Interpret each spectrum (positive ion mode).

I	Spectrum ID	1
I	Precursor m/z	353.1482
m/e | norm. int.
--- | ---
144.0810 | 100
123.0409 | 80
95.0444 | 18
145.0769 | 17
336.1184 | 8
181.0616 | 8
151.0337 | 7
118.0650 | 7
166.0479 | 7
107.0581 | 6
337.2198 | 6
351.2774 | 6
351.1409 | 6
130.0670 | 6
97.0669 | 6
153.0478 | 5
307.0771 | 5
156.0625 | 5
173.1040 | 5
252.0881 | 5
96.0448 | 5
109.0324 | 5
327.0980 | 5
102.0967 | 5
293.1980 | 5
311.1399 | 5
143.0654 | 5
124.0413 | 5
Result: Low-mass fragments fit 118.0650 C8H8N+. Formula candidates: C12H25N4O6S+, score 0.12. It comes off at 11.5 min.

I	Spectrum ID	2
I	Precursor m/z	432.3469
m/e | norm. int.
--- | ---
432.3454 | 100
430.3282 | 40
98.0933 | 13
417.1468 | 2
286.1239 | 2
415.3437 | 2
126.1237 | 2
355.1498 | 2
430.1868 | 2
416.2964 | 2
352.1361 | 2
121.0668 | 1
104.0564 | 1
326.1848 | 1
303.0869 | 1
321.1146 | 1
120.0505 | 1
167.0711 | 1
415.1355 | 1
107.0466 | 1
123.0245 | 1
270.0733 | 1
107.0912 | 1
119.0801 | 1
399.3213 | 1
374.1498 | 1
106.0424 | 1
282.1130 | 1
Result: Best ion formula, uncertain: C27H46NO3+. A better scan would help confirm this. It comes off at 10.3 min.

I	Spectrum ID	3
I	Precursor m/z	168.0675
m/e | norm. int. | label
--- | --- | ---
122.0583 | 100 | C7H8NO+ (loss of CH2O2)
126.0543 | 78 | C6H8NO2+ (loss of C2H2O)
96.0407 | 75 | 
150.0550 | 70 | C8H8NO2+ (loss of H2O)
94.0599 | 43 | 
120.0405 | 20 | 
97.0482 | 15 | 
127.0570 | 12 | 
93.0552 | 11 | 
151.0618 | 9 | 
121.0480 | 7 | 
163.0806 | 6 | 
111.0301 | 6 | 
98.0493 | 5 | 
105.0243 | 4 | 
123.0632 | 4 | 
108.0461 | 4 | 
124.0552 | 4 | 
125.0467 | 4 | 
Result: Best ion formula, uncertain: C8H10NO3+. Estimated probability 0.53. It comes off at 12.0 min.

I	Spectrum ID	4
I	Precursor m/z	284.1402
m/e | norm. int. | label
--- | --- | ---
130.0637 | 100 | C9H8N+
103.0515 | 14 | C3H7N2O2+
131.0674 | 11 | 
284.1407 | 10 | precursor
115.0543 | 5 | C9H7+
132.0789 | 4 | 
104.0535 | 3 | 
117.0591 | 2 | 
128.0474 | 2 | 
Result: Tentatively cyclo(L-Trp-L-Pro), O=C1NC(Cc2c[nH]c3ccccc23)C(=O)N2CCCC12 or a related isomer (C16H17N3O2, [M+H]+). Estimated probability 0.54. It comes off at 9.3 min.
Possible structures for C16H17N3O2 [M+H]+ (probability): cyclo(L-Trp-L-Pro), O=C1NC(Cc2c[nH]c3ccccc23)C(=O)N2CCCC12 (0.40) | none of these (0.60)

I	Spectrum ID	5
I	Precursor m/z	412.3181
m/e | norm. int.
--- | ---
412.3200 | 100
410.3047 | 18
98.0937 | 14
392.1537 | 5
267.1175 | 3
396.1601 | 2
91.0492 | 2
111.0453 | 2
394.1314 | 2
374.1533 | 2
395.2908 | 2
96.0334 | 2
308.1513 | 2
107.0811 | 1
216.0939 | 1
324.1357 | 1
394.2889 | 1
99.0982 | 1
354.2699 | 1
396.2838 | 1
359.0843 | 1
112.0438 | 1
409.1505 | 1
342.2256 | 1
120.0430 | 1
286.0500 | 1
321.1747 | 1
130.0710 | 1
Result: The ion is C27H42NO2+. A better scan would help confirm this. It comes off at 10.3 min.

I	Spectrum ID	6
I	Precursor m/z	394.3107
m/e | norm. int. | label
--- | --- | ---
394.3093 | 100 | precursor
379.2831 | 18 | 
98.0925 | 8 | 
380.2917 | 4 | C26H38NO+ (loss of CH2)
378.2729 | 3 | C26H36NO+ (loss of CH4)
351.2758 | 2 | 
350.2726 | 2 | 
392.2798 | 1 | 
352.2950 | 1 | C25H38N+ (loss of C2H2O)
336.2677 | 1 | 
366.3211 | 1 | 
364.2560 | 1 | 
392.1787 | 1 | 
121.0608 | 1 | 
322.2371 | 1 | 
Result: Best ion formula, uncertain: C27H40NO+. This ion alone may not settle the call. Estimated probability 0.56. It comes off at 11.9 min.

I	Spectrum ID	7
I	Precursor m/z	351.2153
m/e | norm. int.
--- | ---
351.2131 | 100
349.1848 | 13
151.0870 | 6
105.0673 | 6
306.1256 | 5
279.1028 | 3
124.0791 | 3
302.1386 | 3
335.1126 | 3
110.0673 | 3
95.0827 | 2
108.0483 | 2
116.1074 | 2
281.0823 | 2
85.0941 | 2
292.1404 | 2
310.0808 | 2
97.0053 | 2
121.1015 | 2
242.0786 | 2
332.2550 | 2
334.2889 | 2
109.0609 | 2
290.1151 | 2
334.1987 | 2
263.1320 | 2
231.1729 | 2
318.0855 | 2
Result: Neutral losses: C3H9N to 292.1404. Low-mass fragments fit 121.1015 C9H13+. It comes off at 12.2 min.

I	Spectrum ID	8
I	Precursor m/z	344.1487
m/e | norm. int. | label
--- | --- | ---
117.0319 | 100 | C8H5O+
119.0474 | 24 | C8H7O+
91.0502 | 23 | 
145.0260 | 20 | C9H5O2+
344.1470 | 20 | precursor
177.0566 | 19 | 
118.0409 | 11 | 
134.0348 | 9 | 
106.0438 | 8 | 
149.0651 | 6 | 
89.0346 | 5 | 
103.0523 | 5 | C8H7+
342.2528 | 4 | 
151.0764 | 4 | 
95.0443 | 4 | 
135.0434 | 3 | 
146.0307 | 3 | 
158.0479 | 3 | 
92.0584 | 3 | 
124.0494 | 3 | 
108.0569 | 3 | 
309.1259 | 3 | 
311.1083 | 3 | 
105.0297 | 3 | 
313.0999 | 2 | 
299.0973 | 2 | 
105.0736 | 2 | 
178.0478 | 2 | 
Result: [M+H]+ of C19H21NO5; best candidate, uncertain: n-feruloyl-3-methoxytyramine, COc1cc(C=CC(=O)NCCc2ccc(O)c(OC)c2)ccc1O. Estimated probability 0.61. It comes off at 11.5 min.
Possible structures for C19H21NO5 [M+H]+ (probability): n-feruloyl-3-methoxytyramine, COc1cc(C=CC(=O)NCCc2ccc(O)c(OC)c2)ccc1O (0.61) | none of these (0.39)

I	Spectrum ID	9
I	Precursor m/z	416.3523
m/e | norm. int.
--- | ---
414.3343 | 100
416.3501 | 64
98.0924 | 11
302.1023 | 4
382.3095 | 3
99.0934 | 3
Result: The ion is C27H46NO2+. It comes off at 11.8 min.

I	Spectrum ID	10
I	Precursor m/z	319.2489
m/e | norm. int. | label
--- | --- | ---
265.2155 | 100 | C17H29O2+ (loss of 3 H2O)
95.0816 | 82 | 
109.1004 | 80 | C8H13+
107.0848 | 40 | C8H11+
105.0679 | 38 | C8H9+
121.0983 | 27 | 
123.1151 | 25 | C9H15+
266.2175 | 22 | 
119.0843 | 20 | C9H11+
91.0494 | 18 | 
133.0999 | 17 | C10H13+
135.1142 | 16 | 
93.0657 | 14 | 
147.1153 | 13 | C11H15+
131.0841 | 12 | C10H11+
97.0626 | 12 | C6H9O+
111.0819 | 12 | 
96.0833 | 11 | 
110.1031 | 9 | 
117.0669 | 7 | 
125.0978 | 7 | 
99.0769 | 7 | 
149.1327 | 7 | C11H17+
137.1259 | 6 | 
283.2249 | 6 | C17H31O3+ (loss of 2 H2O)
151.1156 | 6 | 
247.2044 | 5 | C17H27O+ (loss of H8O4)
106.0710 | 4 | 
Result: Best ion formula, uncertain: C17H35O5+. Estimated probability 0.51. It comes off at 12.0 min.

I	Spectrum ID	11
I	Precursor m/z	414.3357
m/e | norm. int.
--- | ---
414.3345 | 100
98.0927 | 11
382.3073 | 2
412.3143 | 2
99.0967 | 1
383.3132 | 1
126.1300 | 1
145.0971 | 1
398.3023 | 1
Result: Likely formula C27H43NO2 ([M+H]+, ion C27H44NO2+). It comes off at 10.9 min.

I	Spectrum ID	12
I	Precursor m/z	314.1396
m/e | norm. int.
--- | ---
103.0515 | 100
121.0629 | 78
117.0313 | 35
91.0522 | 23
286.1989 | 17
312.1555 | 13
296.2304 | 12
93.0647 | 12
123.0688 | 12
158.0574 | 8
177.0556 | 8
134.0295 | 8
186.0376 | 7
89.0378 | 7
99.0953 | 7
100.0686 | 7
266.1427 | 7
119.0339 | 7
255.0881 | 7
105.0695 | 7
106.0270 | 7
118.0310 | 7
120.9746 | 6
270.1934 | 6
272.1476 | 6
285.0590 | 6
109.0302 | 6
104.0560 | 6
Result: Best ion formula, uncertain: C18H20NO4+. It comes off at 11.2 min.

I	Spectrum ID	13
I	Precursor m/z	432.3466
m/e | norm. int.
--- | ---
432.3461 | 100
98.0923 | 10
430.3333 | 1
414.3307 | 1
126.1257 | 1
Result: Best ion formula, uncertain: C27H46NO3+. It comes off at 10.4 min.

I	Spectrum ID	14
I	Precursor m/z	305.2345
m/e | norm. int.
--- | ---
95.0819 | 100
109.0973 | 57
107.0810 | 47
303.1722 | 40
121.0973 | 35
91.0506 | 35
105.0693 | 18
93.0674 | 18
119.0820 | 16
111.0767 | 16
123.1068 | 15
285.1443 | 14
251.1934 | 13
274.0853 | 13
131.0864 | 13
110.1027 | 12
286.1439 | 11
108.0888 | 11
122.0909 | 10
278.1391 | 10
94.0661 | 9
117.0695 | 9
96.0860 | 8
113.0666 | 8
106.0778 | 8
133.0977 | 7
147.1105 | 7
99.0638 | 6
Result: Low-mass fragments fit 94.0661 C6H8N+. It comes off at 11.1 min.

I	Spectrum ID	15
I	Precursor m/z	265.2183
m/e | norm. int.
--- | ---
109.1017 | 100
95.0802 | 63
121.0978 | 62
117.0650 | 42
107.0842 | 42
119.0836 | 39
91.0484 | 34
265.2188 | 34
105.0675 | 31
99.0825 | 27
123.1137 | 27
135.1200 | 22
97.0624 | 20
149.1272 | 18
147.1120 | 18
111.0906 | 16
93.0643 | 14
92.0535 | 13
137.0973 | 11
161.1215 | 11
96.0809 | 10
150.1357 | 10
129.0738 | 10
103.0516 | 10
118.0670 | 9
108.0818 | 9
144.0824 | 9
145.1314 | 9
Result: Best ion formula, uncertain: C17H29O2+. Much of the strong signal is not assigned to this ion. It comes off at 12.0 min.

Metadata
Species: Bacteria (unidentified marine isolate)
Instrument: micrOTOF-Q II
Medium: A1 liquid medium
Method: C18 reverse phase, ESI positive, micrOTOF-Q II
Insecticidal activity class: C
Material: bacterial culture extract
Extract: ethyl acetate
Data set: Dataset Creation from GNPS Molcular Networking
Tags: Marine, Bacteria
